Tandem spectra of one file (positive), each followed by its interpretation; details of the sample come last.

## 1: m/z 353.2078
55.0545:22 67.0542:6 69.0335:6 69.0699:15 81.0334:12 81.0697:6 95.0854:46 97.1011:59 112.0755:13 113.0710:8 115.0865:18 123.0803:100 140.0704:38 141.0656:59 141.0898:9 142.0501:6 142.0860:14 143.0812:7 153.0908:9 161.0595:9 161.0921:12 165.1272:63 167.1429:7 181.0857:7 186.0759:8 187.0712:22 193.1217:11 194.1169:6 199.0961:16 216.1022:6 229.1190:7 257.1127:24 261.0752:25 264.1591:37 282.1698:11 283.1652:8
By mass alone: 167.1429 C11H19O+, 165.1272 C11H17O+, 161.0921 C6H13N2O3+, 153.0908 C9H13O2+, 143.0812 C6H11N2O2+, 142.0860 C7H12NO2+, 142.0501 C6H8NO3+, 141.0656 C6H9N2O2+, 140.0704 C7H10NO2+, 123.0803 C8H11O+, 115.0865 C5H11N2O+, 113.0710 C5H9N2O+, 112.0755 C6H10NO+, 97.1011 C7H13+, 95.0854 C7H11+, 81.0697 C6H9+, 81.0334 C5H5O+, 69.0699 C5H9+, 69.0335 C4H5O+, 67.0542 C5H7+, 55.0545 C4H7+. Formula: undetermined. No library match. Eluted at 3.7 min.

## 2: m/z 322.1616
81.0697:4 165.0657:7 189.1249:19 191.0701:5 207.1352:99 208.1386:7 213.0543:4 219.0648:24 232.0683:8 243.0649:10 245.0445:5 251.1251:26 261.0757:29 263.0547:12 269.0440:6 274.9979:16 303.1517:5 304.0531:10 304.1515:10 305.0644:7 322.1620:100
Tentative composition C15H25NNaO5+. This scan alone may not settle the call. Confidence 0.79. Eluted at 3.6 min.
Fragment ions: m/z 322.1620 C15H25NNaO5+ precursor; m/z 304.1515 C15H23NNaO4+ (loss of H2O); m/z 251.1251 C12H20NaO4+ (loss of C3H5NO); m/z 207.1352 C11H20NaO2+ (loss of C4H5NO3); m/z 189.1249 C11H18NaO+ (loss of C4H7NO4); m/z 81.0697 C6H9+

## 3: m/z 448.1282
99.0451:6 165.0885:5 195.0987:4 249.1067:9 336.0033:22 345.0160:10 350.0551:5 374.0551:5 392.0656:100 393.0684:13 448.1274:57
Likely metal adduct ion. Confidence 0.50. Eluted at 4.1 min.

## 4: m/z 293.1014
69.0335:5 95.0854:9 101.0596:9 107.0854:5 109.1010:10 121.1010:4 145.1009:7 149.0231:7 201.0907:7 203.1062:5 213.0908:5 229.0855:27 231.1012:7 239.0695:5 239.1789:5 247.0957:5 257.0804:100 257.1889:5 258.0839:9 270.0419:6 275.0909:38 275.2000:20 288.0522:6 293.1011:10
[M+H]+ of C15H16O6, probably Altenuene, COc1cc(O)c2c(c1)C1=CC(O)C(O)CC1(C)OC2=O. Confidence 0.88. Eluted at 4.0 min.
Structure candidates for C15H16O6 [M+H]+, most likely first: Altenuene, COc1cc(O)c2c(c1)C1=CC(O)C(O)CC1(C)OC2=O: 0.88; not listed: 0.12
Fragment ions: m/z 293.1011 C15H17O6+ precursor; m/z 275.0909 C15H15O5+ (loss of H2O); m/z 257.0804 C15H13O4+ (loss of 2 H2O); m/z 247.0957 C14H15O4+ (loss of CH2O2); m/z 239.0695 C15H11O3+ (loss of 3 H2O); m/z 231.1012 C14H15O3+ (loss of CH2O3); m/z 229.0855 C14H13O3+ (loss of CH2O2 + H2O); m/z 213.0908 C14H13O2+ (loss of CH4O4); m/z 203.1062 C13H15O2+ (loss of C2H2O4); m/z 201.0907 C13H13O2+ (loss of C2H4O4); m/z 149.0231 C8H5O3+ (loss of C7H12O3); m/z 145.1009 C11H13+ (loss of C4H4O6); m/z 121.1010 C9H13+ (loss of C6H4O6); m/z 109.1010 C8H13+ (loss of C7H4O6); m/z 107.0854 C8H11+ (loss of C7H6O6); m/z 101.0596 C5H9O2+ (loss of C10H8O4); m/z 95.0854 C7H11+ (loss of C8H6O6); m/z 69.0335 C4H5O+

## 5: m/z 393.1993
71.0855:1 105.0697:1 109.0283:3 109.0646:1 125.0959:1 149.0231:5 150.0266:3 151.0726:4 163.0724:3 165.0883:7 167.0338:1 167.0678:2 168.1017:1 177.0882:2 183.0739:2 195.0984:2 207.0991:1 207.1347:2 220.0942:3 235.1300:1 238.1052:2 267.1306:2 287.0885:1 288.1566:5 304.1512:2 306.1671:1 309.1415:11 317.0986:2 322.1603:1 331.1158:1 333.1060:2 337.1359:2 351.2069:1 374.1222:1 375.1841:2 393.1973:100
Likely formula C18H30N2O6 ([M+Na]+, ion C18H30N2NaO6+). This scan alone may not settle the call. Confidence 0.72. Eluted at 4.2 min.
Fragment ions: m/z 393.1973 C18H30N2NaO6+ precursor; m/z 337.1359 C14H22N2NaO6+ (loss of C4H8); m/z 309.1415 C13H22N2NaO5+ (loss of C5H8O); m/z 306.1671 C15H25NNaO4+ (loss of C3H5NO2); m/z 304.1512 C15H23NNaO4+ (loss of C3H7NO2); m/z 288.1566 C15H23NNaO3+ (loss of C3H7NO3); m/z 267.1306 C11H20N2NaO4+ (loss of C7H10O2); m/z 238.1052 C10H17NNaO4+ (loss of C8H13NO2); m/z 235.1300 C12H20NaO3+ (loss of C6H10N2O3); m/z 220.0942 C10H15NNaO3+ (loss of C8H15NO3); m/z 207.1347 C11H20NaO2+ (loss of C7H10N2O4); m/z 207.0991 C10H16NaO3+ (loss of C8H14N2O3); m/z 195.0984 C9H16NaO3+ (loss of C9H14N2O3); m/z 183.0739 C6H12N2NaO3+; m/z 177.0882 C9H14NaO2+; m/z 168.1017 C9H14NO2+; m/z 167.0678 C7H12NaO3+; m/z 167.0338 C8H7O4+; m/z 165.0883 C8H14NaO2+; m/z 163.0724 C8H12NaO2+; m/z 151.0726 C7H12NaO2+; m/z 149.0231 C8H5O3+; m/z 125.0959 C8H13O+; m/z 109.0646 C7H9O+; m/z 109.0283 C6H5O2+; m/z 105.0697 C8H9+; m/z 71.0855 C5H11+

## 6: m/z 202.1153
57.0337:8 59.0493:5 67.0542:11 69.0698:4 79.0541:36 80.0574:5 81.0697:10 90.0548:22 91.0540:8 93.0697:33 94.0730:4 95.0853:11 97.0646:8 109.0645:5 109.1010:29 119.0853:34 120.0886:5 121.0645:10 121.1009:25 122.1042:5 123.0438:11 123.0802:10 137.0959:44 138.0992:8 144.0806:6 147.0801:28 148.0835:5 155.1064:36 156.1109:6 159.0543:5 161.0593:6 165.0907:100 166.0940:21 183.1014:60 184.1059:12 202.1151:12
Likely formula C10H16O4 ([M+H]+, ion C10H17O4+). What was isolated is the M+1 isotope of that ion. Confidence 0.86. Eluted at 3.6 min.

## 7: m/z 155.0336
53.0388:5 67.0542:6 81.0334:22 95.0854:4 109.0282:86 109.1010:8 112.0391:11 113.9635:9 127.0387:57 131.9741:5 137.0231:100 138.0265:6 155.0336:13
Likely formula C7H6O4 ([M+H]+, ion C7H7O4+). Confidence 0.90. Eluted at 3.9 min.
Fragment ions: m/z 155.0336 C7H7O4+ precursor; m/z 137.0231 C7H5O3+ (loss of H2O); m/z 127.0387 C6H7O3+ (loss of CO); m/z 109.0282 C6H5O2+ (loss of CH2O2); m/z 81.0334 C5H5O+ (loss of C2H2O3); m/z 67.0542 C5H7+ (loss of C2O4); m/z 53.0388 C4H5+ (loss of C3H2O4)

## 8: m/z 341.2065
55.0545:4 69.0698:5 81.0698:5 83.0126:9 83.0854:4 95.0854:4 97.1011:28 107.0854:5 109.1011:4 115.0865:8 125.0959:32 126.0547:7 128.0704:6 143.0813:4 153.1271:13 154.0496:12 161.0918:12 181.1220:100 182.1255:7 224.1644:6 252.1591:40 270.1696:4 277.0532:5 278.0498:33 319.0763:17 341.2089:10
Tentative composition C17H29N2O5+. Confidence 0.56. Eluted at 4.0 min.
Fragment ions: m/z 341.2089 C17H29N2O5+ precursor; m/z 270.1696 C14H24NO4+ (loss of C3H5NO); m/z 252.1591 C14H22NO3+ (loss of C3H7NO2); m/z 224.1644 C13H22NO2+ (loss of C4H7NO3); m/z 181.1220 C11H17O2+ (loss of C6H12N2O3); m/z 161.0918 C6H13N2O3+ (loss of C11H16O2); m/z 154.0496 C7H8NO3+ (loss of C10H21NO2); m/z 153.1271 C10H17O+ (loss of C7H12N2O4); m/z 143.0813 C6H11N2O2+ (loss of C11H18O3); m/z 128.0704 C6H10NO2+; m/z 126.0547 C6H8NO2+; m/z 125.0959 C8H13O+; m/z 115.0865 C5H11N2O+; m/z 109.1011 C8H13+; m/z 107.0854 C8H11+; m/z 97.1011 C7H13+; m/z 95.0854 C7H11+; m/z 83.0854 C6H11+; m/z 83.0126 C4H3O2+; m/z 81.0698 C6H9+; m/z 69.0698 C5H9+; m/z 55.0545 C4H7+

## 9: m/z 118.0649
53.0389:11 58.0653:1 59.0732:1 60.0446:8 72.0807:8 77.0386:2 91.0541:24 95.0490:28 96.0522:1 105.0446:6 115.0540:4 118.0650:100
Ion formula C8H8N+; adduct and structure open. This scan alone may not settle the call. Eluted at 3.9 min.

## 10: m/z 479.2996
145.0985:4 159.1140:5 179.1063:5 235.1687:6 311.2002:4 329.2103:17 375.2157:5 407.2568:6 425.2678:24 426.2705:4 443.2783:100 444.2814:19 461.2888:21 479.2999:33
Likely formula C27H42O7 ([M+H]+, ion C27H43O7+). Confidence 0.78. Eluted at 3.9 min.
Fragment ions: m/z 479.2999 C27H43O7+ precursor; m/z 461.2888 C27H41O6+ (loss of H2O); m/z 443.2783 C27H39O5+ (loss of 2 H2O); m/z 425.2678 C27H37O4+ (loss of 3 H2O); m/z 407.2568 C27H35O3+ (loss of H8O4); m/z 375.2157 C22H31O5+ (loss of C5H12O2); m/z 329.2103 C21H29O3+ (loss of C6H14O4); m/z 235.1687 C15H23O2+; m/z 179.1063 C11H15O2+

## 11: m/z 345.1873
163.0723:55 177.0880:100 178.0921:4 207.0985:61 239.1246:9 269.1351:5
Tentative composition C15H30NaO7+. This ion alone may not settle the call. Confidence 0.69. Eluted at 3.8 min.
Fragment ions: m/z 269.1351 C12H22NaO5+ (loss of C3H8O2); m/z 239.1246 C11H20NaO4+ (loss of C4H10O3)

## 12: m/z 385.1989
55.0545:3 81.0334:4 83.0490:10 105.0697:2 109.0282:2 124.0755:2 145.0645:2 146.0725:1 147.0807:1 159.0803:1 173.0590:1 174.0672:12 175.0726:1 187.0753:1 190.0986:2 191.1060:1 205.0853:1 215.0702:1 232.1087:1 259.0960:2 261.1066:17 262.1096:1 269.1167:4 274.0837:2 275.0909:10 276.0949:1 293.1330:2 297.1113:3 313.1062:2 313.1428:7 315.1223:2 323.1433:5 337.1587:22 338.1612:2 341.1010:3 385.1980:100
Tentative composition C21H30NaO5+. This scan alone may not settle the call. Eluted at 3.7 min.

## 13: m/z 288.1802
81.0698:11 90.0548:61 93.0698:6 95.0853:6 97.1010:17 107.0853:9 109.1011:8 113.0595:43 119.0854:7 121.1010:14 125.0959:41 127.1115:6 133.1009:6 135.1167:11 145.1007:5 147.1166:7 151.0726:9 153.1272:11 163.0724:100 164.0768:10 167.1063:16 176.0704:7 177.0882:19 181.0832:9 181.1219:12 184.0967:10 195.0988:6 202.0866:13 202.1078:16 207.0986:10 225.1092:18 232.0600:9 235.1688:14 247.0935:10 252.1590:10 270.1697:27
Likely formula C14H25NO5 ([M+H]+, ion C14H26NO5+). Likely class: Carboxylic acids and derivatives. Confidence 0.89. Eluted at 3.8 min.
Fragment ions: m/z 270.1697 C14H24NO4+ (loss of H2O); m/z 252.1590 C14H22NO3+ (loss of 2 H2O); m/z 202.1078 C9H16NO4+ (loss of C5H10O); m/z 184.0967 C9H14NO3+ (loss of C5H12O2); m/z 181.1219 C11H17O2+ (loss of C3H9NO3); m/z 167.1063 C10H15O2+ (loss of C4H11NO3); m/z 153.1272 C10H17O+ (loss of C4H9NO4); m/z 147.1166 C11H15+ (loss of C3H11NO5); m/z 145.1007 C11H13+ (loss of C3H13NO5); m/z 135.1167 C10H15+ (loss of C4H11NO5); m/z 133.1009 C10H13+ (loss of C4H13NO5); m/z 127.1115 C8H15O+ (loss of C6H11NO4); m/z 125.0959 C8H13O+ (loss of C6H13NO4); m/z 121.1010 C9H13+ (loss of C5H13NO5); m/z 119.0854 C9H11+ (loss of C5H15NO5); m/z 113.0595 C6H9O2+ (loss of C8H17NO3); m/z 109.1011 C8H13+ (loss of C6H13NO5); m/z 107.0853 C8H11+ (loss of C6H15NO5); m/z 97.1010 C7H13+ (loss of C7H13NO5); m/z 95.0853 C7H11+ (loss of C7H15NO5); m/z 93.0698 C7H9+ (loss of C7H17NO5); m/z 90.0548 C3H8NO2+ (loss of C11H18O3); m/z 81.0698 C6H9+

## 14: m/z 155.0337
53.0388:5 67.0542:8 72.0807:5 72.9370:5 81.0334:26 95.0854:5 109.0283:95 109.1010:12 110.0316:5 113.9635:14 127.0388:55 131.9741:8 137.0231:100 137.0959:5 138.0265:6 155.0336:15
Likely formula C7H6O4 ([M+H]+, ion C7H7O4+). Confidence 0.90. Eluted at 3.7 min.
Fragment ions: m/z 155.0336 C7H7O4+ precursor; m/z 137.0231 C7H5O3+ (loss of H2O); m/z 127.0388 C6H7O3+ (loss of CO); m/z 109.0283 C6H5O2+ (loss of CH2O2); m/z 81.0334 C5H5O+ (loss of C2H2O3); m/z 67.0542 C5H7+ (loss of C2O4); m/z 53.0388 C4H5+ (loss of C3H2O4)

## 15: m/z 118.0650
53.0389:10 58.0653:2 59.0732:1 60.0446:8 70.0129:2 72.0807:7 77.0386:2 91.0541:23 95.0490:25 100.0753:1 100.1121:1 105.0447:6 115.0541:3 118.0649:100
Ion formula C8H8N+; adduct and structure open. Eluted at 4.1 min.

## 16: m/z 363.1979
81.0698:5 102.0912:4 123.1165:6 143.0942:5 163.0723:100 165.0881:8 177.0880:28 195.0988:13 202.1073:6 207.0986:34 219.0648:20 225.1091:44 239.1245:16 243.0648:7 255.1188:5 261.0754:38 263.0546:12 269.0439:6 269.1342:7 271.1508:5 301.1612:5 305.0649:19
Likely formula C13H26N6O6 ([M+H]+, ion C13H27N6O6+). Eluted at 3.6 min.

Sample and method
Source: Alternaria
Instrument: Q Exactive
Preparation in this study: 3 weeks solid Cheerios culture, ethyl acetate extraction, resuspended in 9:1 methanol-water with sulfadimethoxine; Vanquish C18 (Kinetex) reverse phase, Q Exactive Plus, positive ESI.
Time: 3 weeks
Method: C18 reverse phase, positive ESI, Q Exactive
Material: fungal culture extract
Extract: ethyl acetate
Data set: Chemical and Genetic Fungal Diversity
Keywords: LCMS, ALTERNARIA
